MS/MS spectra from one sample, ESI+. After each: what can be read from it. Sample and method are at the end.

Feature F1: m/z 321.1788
86.092 (18), 120.080 (88, C8H10N+), 128.108 (61), 156.099 (17), 156.118 (5), 166.086 (100, C9H12NO2+ (loss of C8H13NO2)), 179.069 (24, C10H11O3+ (loss of C7H14N2O)), 258.009 (20), 287.047 (20), 310.894 (21)
Call: Ion formula probably C17H25N2O4+. Another ion of the same compound would help confirm this. (p = 0.83). RT 3.5 min.

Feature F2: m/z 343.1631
188.070 (18, C11H10NO2+ (loss of C6H14NNaO2)), 196.093 (30, C8H15NNaO3+ (loss of C9H9NO)), 326.968 (11), 343.164 (100, C17H24N2NaO4+ precursor)
Call: Ion formula probably C17H24N2NaO4+. (p = 0.88). RT 3.5 min.

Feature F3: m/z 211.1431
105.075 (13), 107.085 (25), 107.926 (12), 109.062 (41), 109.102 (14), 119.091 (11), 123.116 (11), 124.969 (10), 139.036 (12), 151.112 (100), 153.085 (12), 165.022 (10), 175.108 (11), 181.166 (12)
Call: Ion formula probably C11H19N2O2+. RT 3.8 min.

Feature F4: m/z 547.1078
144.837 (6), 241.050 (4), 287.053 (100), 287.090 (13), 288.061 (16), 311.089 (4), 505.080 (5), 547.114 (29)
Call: Ranked ion formulas (unconfirmed): C25H23O14+, score 0.65. If right, neutral C25H22O14, [M+H]+. Assuming C25H23O14+: fragment formulas: 311.089 C18H15O5+, 287.090 C16H15O5+, 287.053 C15H11O6+. RT 3.9 min.

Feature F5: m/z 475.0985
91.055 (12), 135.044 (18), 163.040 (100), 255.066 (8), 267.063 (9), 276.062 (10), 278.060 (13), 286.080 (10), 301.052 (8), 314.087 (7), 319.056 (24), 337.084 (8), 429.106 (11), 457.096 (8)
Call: Ranked ion formulas (unconfirmed): C18H23N2O11S+, score 0.09. By mass alone: 91.055 C7H7+. RT 4.1 min.

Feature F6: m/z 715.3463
139.990 (4), 311.272 (20), 369.170 (100, C22H25O5+), 369.392 (8), 369.938 (15), 370.788 (12), 370.975 (4), 371.239 (5), 387.165 (17), 628.111 (20), 715.347 (15, C40H52NaO10+ precursor)
Call: Ion formula probably C40H52NaO10+. A better scan would help confirm this. (p = 0.80). RT 4.3 min.

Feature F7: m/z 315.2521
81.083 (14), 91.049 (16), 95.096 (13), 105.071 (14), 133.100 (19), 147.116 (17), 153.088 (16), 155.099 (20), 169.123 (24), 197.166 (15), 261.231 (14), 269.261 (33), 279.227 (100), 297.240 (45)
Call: Ion C18H35O4+, likely [M+H]+ of C18H34O4; structure open. RT 4.9 min.

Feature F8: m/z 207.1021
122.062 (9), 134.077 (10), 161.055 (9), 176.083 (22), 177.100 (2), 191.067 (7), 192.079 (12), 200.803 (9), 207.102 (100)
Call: The ion is C12H15O3+. A better scan would help confirm this. RT 5.0 min.

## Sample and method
Organism or sample type: Rosmarinus officinalis
Instrument: Maxis II qTOF
Study design: 3D molecular cartography of a rosemary plant, mapping metabolite distribution across plant zones and organs (leaf, stem, flower). Samples were taken from numbered zones of one plant, with solvent blanks included.
Method: Maxis II qTOF
Setting: plant zone 4
Material: leaf
Project: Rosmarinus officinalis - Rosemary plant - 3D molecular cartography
Keywords: Rosmary, 3d molecular cartography
